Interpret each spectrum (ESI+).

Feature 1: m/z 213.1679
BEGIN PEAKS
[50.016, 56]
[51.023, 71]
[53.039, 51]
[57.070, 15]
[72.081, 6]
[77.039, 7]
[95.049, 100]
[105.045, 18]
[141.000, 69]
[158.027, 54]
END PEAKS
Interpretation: By mass alone: 72.081 C4H10N+, 57.070 C4H9+, 53.039 C4H5+. Retention 8.2 min.

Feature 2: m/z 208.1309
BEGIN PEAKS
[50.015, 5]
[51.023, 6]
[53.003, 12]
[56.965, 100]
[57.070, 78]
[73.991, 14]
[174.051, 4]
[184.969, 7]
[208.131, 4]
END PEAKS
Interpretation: By mass alone: 57.070 C4H9+. Retention 7.2 min.

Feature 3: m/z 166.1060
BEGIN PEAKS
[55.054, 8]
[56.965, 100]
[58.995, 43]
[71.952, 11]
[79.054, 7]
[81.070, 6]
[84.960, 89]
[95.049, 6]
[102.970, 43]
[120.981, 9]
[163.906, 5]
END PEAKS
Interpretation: Unassigned. Retention 7.6 min.

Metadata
Organism: Homo sapiens
MS platform: Q Exactive
Sample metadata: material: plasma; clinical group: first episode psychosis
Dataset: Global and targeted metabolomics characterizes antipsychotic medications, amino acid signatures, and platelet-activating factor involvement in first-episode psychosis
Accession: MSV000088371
